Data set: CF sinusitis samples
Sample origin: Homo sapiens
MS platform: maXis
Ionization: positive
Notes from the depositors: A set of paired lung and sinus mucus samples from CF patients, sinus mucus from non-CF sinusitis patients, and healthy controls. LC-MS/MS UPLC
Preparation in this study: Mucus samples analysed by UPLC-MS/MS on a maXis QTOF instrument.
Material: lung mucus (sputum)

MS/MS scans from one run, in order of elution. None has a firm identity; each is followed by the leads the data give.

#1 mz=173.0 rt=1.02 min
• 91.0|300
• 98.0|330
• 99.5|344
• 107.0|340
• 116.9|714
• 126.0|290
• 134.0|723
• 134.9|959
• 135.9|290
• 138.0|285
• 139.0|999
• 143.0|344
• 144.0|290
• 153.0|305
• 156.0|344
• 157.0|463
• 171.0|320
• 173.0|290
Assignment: Likely inorganic or metal-containing ion. This scan alone may not settle the call.

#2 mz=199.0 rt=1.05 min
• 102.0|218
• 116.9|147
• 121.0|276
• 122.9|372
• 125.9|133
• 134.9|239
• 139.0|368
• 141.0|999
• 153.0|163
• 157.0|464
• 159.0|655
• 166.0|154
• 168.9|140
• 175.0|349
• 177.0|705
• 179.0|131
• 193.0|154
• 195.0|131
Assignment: Likely inorganic or metal-containing ion. This scan alone may not settle the call.

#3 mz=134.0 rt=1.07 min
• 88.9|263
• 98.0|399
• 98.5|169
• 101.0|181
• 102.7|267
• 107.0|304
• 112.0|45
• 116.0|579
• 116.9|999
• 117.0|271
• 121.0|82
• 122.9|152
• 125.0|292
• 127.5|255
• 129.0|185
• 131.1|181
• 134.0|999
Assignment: Likely inorganic or metal-containing ion. This scan alone may not settle the call.

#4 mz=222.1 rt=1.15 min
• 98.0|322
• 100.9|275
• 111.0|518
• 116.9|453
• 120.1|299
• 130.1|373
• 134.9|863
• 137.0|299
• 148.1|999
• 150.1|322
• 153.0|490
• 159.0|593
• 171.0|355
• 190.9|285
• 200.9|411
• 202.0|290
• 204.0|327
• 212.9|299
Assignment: Ion formula probably C13H20NO2+. This scan alone may not settle the call.

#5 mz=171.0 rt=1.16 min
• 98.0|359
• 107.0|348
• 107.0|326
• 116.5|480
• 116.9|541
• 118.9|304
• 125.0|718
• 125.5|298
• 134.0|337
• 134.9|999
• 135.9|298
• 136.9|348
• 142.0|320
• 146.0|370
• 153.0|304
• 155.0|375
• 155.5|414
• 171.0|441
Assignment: Likely inorganic or metal-containing ion. This scan alone may not settle the call.

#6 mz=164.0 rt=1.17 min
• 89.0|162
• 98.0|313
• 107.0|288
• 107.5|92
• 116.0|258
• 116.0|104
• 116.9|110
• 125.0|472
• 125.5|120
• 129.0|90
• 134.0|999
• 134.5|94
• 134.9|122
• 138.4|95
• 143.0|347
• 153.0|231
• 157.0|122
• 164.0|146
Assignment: Likely inorganic or metal-containing ion. This scan alone may not settle the call.

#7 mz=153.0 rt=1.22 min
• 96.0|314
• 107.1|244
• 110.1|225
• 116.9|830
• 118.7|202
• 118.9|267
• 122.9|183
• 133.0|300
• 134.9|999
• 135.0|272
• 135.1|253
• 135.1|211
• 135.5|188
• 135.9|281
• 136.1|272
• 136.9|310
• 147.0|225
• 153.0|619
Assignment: Likely inorganic or metal-containing ion. This scan alone may not settle the call.

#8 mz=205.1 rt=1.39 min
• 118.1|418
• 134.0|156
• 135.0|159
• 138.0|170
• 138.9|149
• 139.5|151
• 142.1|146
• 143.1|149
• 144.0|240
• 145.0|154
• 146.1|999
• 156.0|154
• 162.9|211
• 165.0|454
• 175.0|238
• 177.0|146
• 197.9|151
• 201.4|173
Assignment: Composition C11H13N2O2+; not identified further. This scan alone may not settle the call.

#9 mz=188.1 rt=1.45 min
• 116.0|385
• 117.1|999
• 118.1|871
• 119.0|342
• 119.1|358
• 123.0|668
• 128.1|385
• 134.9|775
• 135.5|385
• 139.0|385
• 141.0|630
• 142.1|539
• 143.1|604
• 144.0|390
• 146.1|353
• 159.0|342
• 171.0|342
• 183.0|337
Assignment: Ion formula probably C11H10NO2+. This scan alone may not settle the call.

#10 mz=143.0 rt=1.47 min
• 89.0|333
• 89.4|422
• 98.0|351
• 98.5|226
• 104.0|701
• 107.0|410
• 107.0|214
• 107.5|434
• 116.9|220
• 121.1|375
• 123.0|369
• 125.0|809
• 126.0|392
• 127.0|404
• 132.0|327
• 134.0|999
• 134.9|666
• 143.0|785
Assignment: Ion formula probably C2H7O3S2+. This scan alone may not settle the call.

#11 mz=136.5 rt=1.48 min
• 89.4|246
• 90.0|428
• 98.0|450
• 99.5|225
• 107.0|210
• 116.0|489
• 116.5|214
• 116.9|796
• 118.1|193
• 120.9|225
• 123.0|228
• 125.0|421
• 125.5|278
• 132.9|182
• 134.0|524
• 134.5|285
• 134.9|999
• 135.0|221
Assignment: Likely inorganic or metal-containing ion. This scan alone may not settle the call.

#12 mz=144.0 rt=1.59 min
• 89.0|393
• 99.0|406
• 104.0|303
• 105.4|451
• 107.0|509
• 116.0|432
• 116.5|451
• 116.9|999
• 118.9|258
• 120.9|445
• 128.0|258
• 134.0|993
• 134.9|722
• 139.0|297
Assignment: Likely inorganic or metal-containing ion. This scan alone may not settle the call.

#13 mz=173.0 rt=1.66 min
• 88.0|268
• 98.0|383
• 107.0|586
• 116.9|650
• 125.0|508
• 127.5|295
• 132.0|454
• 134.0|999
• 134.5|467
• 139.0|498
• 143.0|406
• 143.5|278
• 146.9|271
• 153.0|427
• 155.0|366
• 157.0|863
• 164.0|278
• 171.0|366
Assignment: Likely inorganic or metal-containing ion. This scan alone may not settle the call.

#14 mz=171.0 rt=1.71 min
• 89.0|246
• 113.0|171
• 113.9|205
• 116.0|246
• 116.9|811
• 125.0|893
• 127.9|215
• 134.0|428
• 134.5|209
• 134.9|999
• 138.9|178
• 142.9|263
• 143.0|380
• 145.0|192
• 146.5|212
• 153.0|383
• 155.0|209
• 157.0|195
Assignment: Likely inorganic or metal-containing ion. This scan alone may not settle the call.

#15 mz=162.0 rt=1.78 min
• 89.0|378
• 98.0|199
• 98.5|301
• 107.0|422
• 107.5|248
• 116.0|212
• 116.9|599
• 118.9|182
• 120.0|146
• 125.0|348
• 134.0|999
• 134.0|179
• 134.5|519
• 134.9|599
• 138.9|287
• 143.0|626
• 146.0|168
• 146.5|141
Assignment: Likely inorganic or metal-containing ion. This scan alone may not settle the call.

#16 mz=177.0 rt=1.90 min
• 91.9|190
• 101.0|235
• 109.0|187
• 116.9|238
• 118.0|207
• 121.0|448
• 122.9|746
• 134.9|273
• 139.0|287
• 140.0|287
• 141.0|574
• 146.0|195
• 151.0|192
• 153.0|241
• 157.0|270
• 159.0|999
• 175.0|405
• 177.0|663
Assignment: Likely inorganic or metal-containing ion. This scan alone may not settle the call.

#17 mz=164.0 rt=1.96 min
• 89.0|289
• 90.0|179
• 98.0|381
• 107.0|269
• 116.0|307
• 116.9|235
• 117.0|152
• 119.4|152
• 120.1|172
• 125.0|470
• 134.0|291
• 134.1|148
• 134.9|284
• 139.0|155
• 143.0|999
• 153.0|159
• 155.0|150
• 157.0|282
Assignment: Likely inorganic or metal-containing ion. This scan alone may not settle the call.

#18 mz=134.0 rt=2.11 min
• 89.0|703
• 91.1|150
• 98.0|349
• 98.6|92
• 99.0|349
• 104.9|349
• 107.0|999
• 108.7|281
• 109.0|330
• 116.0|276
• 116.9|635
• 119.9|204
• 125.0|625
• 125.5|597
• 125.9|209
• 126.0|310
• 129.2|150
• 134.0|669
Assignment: Likely inorganic or metal-containing ion. This scan alone may not settle the call.

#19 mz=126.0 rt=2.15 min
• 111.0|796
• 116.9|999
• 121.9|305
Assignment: Likely inorganic or metal-containing ion. This scan alone may not settle the call.

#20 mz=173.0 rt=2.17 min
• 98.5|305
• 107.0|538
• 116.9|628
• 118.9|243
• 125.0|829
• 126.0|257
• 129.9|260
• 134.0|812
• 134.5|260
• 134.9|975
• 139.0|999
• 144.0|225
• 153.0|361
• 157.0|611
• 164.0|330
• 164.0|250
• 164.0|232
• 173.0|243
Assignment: Likely inorganic or metal-containing ion. This scan alone may not settle the call.

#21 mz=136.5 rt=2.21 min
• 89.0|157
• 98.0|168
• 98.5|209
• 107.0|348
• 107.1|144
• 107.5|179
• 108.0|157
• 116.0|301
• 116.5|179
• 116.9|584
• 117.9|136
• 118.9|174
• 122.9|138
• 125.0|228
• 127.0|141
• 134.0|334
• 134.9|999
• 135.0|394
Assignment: Likely inorganic or metal-containing ion. This scan alone may not settle the call.

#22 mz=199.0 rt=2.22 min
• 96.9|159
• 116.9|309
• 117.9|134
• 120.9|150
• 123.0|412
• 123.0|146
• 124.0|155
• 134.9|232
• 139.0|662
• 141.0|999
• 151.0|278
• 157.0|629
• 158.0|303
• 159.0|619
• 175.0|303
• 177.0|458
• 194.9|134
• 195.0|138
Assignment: Likely inorganic or metal-containing ion. This scan alone may not settle the call.

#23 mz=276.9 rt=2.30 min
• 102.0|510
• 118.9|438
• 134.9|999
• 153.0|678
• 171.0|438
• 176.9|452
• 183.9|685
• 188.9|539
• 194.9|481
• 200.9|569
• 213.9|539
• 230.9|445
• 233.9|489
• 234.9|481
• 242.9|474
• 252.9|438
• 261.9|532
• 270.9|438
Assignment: Ion formula probably C6H7NaO5PS2+. This scan alone may not settle the call.

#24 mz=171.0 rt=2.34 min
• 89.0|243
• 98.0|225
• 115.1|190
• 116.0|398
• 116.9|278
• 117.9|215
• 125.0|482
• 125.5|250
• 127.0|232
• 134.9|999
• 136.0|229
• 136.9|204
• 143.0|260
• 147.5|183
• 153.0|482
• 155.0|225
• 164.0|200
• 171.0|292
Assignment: Likely inorganic or metal-containing ion. This scan alone may not settle the call.

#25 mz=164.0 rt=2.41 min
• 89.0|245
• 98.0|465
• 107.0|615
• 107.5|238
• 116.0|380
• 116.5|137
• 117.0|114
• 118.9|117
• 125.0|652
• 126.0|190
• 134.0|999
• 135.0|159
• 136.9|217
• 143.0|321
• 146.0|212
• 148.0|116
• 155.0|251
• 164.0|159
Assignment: Likely inorganic or metal-containing ion. This scan alone may not settle the call.
